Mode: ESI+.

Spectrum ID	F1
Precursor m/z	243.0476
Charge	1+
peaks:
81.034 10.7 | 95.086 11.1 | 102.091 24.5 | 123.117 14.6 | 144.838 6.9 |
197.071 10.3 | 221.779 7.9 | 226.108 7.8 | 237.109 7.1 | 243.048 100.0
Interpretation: Best ion formula, uncertain: C8H12NaO7+. Another ion of the same compound would help confirm this. Elutes at 73 s.

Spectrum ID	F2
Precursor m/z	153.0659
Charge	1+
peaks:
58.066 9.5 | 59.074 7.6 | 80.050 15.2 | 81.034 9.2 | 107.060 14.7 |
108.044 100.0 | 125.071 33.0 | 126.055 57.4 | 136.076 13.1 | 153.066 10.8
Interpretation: Likely formula C7H8N2O2 ([M+H]+, ion C7H9N2O2+). Confidence 0.85. Elutes at 105 s.
Peak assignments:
m/z 80.050 C5H6N+ (loss of C2H3NO2)
m/z 81.034 C5H5O+ (loss of C2H4N2O)
m/z 107.060 C6H7N2+ (loss of CH2O2)
m/z 108.044 C6H6NO+ (loss of CH3NO)
m/z 125.071 C6H9N2O+ (loss of CO)
m/z 126.055 C6H8NO2+ (loss of HCN)
m/z 153.066 C7H9N2O2+ (precursor)

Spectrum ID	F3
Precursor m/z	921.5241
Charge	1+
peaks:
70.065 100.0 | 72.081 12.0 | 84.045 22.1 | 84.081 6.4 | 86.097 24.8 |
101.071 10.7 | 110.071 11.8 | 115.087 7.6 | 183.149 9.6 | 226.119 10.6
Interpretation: Small ions: 115.087 C5H11N2O+, 110.071 C5H8N3+, 101.071 C4H9N2O+, 86.097 C5H12N+, 84.081 C5H10N+, 84.045 C4H6NO+, 72.081 C4H10N+, 70.065 C4H8N+. Often a marker: 86.097 (leucine or isoleucine immonium), 84.045 (glutamate or glutamine fragment), 70.065 (proline immonium); isomers are possible. Elutes at 248 s.

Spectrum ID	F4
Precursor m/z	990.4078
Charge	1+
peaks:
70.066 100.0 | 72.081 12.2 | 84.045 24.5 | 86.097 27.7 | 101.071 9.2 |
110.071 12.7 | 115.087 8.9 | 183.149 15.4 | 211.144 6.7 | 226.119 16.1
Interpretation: Small ions: 115.087 C5H11N2O+, 110.071 C5H8N3+, 101.071 C4H9N2O+, 86.097 C5H12N+, 84.045 C4H6NO+, 72.081 C4H10N+, 70.066 C4H8N+. Often a marker: 86.097 (leucine or isoleucine immonium), 84.045 (glutamate or glutamine fragment), 70.066 (proline immonium); isomers are possible. Elutes at 270 s.

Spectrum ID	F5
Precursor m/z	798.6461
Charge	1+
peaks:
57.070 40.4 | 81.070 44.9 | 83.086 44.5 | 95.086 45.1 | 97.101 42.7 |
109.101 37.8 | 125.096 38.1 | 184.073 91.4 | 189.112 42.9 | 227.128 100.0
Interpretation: Small ions: 125.096 C8H13O+, 109.101 C8H13+, 97.101 C7H13+, 95.086 C7H11+, 83.086 C6H11+, 81.070 C6H9+. Elutes at 430 s.

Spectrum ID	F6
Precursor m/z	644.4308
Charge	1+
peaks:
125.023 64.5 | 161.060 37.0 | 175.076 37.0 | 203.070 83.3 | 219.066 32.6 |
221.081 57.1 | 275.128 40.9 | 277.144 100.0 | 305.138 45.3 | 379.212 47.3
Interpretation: Small ions: 125.023 C6H5O3+. Elutes at 431 s.

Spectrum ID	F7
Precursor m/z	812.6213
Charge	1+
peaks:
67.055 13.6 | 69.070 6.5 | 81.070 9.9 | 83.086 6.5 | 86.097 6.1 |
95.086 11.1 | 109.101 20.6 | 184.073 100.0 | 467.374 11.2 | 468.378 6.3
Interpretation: Small ions: 109.101 C8H13+, 95.086 C7H11+, 86.097 C5H12N+, 83.086 C6H11+, 81.070 C6H9+, 69.070 C5H9+, 67.055 C5H7+. Elutes at 434 s.

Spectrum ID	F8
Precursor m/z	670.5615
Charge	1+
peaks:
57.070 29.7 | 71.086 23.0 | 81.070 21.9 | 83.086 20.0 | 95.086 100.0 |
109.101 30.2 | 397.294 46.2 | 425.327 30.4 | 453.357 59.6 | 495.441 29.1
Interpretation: Best ion formula, uncertain: C39H76NO7+. Elutes at 459 s.
Peak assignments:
m/z 57.070 C4H9+
m/z 71.086 C5H11+
m/z 81.070 C6H9+
m/z 83.086 C6H11+
m/z 95.086 C7H11+
m/z 109.101 C8H13+
m/z 397.294 C23H41O5+
m/z 425.327 C25H45O5+
m/z 453.357 C27H49O5+
m/z 495.441 C31H59O4+ (loss of C8H17NO3)

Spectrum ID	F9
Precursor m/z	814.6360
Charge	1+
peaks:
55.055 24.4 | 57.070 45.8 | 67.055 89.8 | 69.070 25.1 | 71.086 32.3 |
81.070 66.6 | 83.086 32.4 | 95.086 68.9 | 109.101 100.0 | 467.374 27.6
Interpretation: Small ions: 109.101 C8H13+, 95.086 C7H11+, 83.086 C6H11+, 81.070 C6H9+, 71.086 C5H11+, 69.070 C5H9+, 67.055 C5H7+. Elutes at 477 s.

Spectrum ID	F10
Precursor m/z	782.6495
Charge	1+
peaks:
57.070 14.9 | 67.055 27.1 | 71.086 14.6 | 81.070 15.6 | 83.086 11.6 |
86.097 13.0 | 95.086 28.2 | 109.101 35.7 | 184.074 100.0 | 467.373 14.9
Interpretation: Small ions: 109.101 C8H13+, 95.086 C7H11+, 86.097 C5H12N+, 83.086 C6H11+, 81.070 C6H9+, 71.086 C5H11+, 67.055 C5H7+. Elutes at 485 s.

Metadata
Source: Homo sapiens
MS platform: Q Exactive
Run details: material: human milk
Accession: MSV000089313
